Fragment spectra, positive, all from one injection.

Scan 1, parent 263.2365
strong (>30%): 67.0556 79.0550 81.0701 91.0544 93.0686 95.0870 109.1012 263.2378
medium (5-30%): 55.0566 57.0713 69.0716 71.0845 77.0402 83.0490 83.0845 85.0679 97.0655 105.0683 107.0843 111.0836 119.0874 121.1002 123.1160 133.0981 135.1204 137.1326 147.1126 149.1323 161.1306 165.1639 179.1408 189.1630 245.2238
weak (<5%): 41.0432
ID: Composition C18H31O+; not identified further. A better scan would help confirm this. Elutes at 7.1 min.

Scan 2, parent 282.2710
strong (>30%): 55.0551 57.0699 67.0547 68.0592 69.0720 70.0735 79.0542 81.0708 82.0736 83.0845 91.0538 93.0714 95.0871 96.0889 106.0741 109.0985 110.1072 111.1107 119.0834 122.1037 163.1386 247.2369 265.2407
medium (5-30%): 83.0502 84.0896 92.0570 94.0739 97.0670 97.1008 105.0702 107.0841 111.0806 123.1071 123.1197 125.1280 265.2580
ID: Tentative composition C18H34NO+. The selected precursor is its M+2 isotope peak. Elutes at 7.1 min.

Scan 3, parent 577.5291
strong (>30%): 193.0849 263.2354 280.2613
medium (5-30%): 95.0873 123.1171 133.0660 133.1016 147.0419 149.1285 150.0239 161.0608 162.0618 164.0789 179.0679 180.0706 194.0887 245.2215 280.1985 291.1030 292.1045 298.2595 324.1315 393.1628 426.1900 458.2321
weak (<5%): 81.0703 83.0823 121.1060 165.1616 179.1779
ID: Tentative composition C36H69N2O3+. This ion alone may not settle the call. Elutes at 7.1 min.

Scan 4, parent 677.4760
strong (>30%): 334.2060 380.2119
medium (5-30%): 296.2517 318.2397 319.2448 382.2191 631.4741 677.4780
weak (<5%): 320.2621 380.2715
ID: Tentative composition C38H65N2O8+. This ion alone may not settle the call. Elutes at 7.1 min.

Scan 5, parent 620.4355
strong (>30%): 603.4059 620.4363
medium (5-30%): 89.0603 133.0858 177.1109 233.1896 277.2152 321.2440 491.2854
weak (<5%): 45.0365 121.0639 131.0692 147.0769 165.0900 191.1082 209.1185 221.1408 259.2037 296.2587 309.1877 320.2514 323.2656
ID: Composition C32H62NO10+; not identified further. Class: Benzene and substituted derivatives. Estimated probability 0.99. Elutes at 7.1 min.
Peak formulas, by exact mass: 89.0603 C4H9O2+; 121.0639 C8H9O+; 131.0692 C6H11O3+; 133.0858 C6H13O3+; 165.0900 C10H13O2+; 209.1185 C12H17O3+; 233.1896 C16H25O+; 277.2152 C18H29O2+; 296.2587 C18H34NO2+; 321.2440 C20H33O3+; 491.2854 C24H43O10+; 620.4363 precursor

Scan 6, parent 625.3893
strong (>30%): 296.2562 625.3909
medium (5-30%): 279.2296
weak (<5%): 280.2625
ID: Tentative composition C32H58NaO10+. This ion alone may not settle the call. Elutes at 7.1 min.

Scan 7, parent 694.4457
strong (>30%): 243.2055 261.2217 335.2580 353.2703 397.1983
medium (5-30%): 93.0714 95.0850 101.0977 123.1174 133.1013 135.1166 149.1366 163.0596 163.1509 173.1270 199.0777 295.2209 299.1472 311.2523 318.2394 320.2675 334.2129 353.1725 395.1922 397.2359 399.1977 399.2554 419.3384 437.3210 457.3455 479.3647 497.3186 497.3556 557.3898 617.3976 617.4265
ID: Small ions: 135.1166 C10H15+, 133.1013 C10H13+, 123.1174 C9H15+, 95.0850 C7H11+. Elutes at 7.2 min.

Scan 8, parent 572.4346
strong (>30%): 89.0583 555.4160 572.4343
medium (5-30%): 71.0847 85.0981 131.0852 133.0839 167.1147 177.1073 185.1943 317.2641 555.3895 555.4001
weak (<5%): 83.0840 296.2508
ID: Tentative composition C28H62NO10+. A better scan would help confirm this. Elutes at 7.2 min.

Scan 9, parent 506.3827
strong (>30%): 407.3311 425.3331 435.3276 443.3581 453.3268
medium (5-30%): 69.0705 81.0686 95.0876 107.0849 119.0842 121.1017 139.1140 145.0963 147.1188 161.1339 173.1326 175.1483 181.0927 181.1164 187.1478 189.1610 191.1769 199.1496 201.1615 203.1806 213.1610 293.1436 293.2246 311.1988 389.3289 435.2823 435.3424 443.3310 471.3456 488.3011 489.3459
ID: Tentative composition C30H52NO5+. Elutes at 7.2 min.

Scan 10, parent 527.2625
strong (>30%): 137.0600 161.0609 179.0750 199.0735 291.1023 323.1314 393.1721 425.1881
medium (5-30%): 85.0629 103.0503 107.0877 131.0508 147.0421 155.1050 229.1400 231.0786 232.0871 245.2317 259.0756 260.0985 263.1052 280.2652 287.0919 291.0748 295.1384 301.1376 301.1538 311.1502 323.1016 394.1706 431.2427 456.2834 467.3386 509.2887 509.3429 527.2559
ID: Tentative composition C30H39O8+. Elutes at 7.2 min.

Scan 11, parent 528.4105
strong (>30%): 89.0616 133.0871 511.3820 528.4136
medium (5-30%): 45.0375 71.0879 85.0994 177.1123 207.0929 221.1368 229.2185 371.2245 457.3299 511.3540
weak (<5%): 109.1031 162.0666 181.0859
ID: Tentatively CCCCCCCCCCOCCOCCOCCOCCOCCOCCOCCOCCO or a related isomer (C26H54O9, [M+NH4]+). A better scan would help confirm this. Estimated probability 0.51. Elutes at 7.2 min.
Candidates for C26H54O9 [M+NH4]+, with the chance of each: CCCCCCCCCCOCCOCCOCCOCCOCCOCCOCCOCCO 51%; CC(C)CCCCCCCOCCOCCOCCOCCOCCOCCOCCOCCO 4%; CCCCCC(CCC)COCCOCCOCCOCCOCCOCCOCCOCCO 3%; something else 42%
Peak formulas, by exact mass: 133.0871 C6H13O3+; 177.1123 C8H17O4+; 181.0859 C10H13O3+; 511.3820 C26H55O9+; 528.4136 precursor

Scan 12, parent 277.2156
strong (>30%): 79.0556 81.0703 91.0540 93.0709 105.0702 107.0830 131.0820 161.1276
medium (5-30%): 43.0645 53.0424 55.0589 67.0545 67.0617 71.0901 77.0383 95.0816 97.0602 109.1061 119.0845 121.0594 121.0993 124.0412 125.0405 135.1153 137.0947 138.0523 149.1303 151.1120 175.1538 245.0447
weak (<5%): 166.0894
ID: Composition C18H29O2+; not identified further. A better scan would help confirm this. Elutes at 7.2 min.

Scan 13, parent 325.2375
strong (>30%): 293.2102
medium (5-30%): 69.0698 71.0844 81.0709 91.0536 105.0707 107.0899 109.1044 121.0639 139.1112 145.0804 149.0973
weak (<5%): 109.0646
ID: Tentative composition C19H33O4+. Estimated probability 0.73. Elutes at 7.2 min.
Peak formulas, by exact mass: 69.0698 C5H9+; 81.0709 C6H9+; 91.0536 C7H7+; 105.0707 C8H9+; 109.0646 C7H9O+; 121.0639 C8H9O+; 139.1112 C9H15O+; 149.0973 C10H13O+; 293.2102 C18H29O3+

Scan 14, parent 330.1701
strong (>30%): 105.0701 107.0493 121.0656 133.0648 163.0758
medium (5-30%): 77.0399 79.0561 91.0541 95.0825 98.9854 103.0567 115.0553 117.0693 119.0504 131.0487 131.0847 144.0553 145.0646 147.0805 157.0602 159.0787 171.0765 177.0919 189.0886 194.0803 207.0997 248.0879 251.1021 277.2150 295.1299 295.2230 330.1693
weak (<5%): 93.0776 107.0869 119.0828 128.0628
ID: Tentatively c1cc(OCC2CO2)ccc1Cc1ccc(OCC2CO2)cc1 or a related isomer (C19H20O4, [M+NH4]+). Class: Benzene and substituted derivatives. Estimated probability 0.56. Elutes at 7.2 min.
Candidates for C19H20O4 [M+NH4]+, with the chance of each: c1cc(OCC2CO2)ccc1Cc1ccc(OCC2CO2)cc1 30%; c1ccc(OCC2CO2)c(Cc2ccccc2OCC2CO2)c1 12%; c1ccc(OCC2CO2)c(Cc2ccc(OCC3CO3)cc2)c1 7%; something else 51%
Peak formulas, by exact mass: 91.0541 C7H7+; 105.0701 C8H9+; 107.0493 C7H7O+; 115.0553 C9H7+; 117.0693 C9H9+; 121.0656 C8H9O+; 131.0487 C9H7O+; 131.0847 C10H11+; 133.0648 C9H9O+; 145.0646 C10H9O+; 147.0805 C10H11O+; 163.0758 C10H11O2+; 177.0919 C11H13O2+; 194.0803 C10H12NO3+; 330.1693 precursor

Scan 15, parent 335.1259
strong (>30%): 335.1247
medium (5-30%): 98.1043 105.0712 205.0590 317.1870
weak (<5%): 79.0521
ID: Composition C19H20NaO4+; not identified further. This ion alone may not settle the call. Elutes at 7.2 min.

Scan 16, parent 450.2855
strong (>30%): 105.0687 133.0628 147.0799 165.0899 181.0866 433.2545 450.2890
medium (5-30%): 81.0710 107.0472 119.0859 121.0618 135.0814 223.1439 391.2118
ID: Tentative composition C25H40NO6+. The call may need more than this one scan. Estimated probability 0.65. Elutes at 7.2 min.
Peak formulas, by exact mass: 81.0710 C6H9+; 119.0859 C9H11+; 135.0814 C9H11O+; 147.0799 C10H11O+; 165.0899 C10H13O2+; 181.0866 C10H13O3+; 391.2118 C22H31O6+; 450.2890 precursor

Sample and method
Instrument: TripleTOF 5600
Method: positive mode, TripleTOF 5600
Run type: pooled QC
Study: Nitrogen deposition soil samples
Repository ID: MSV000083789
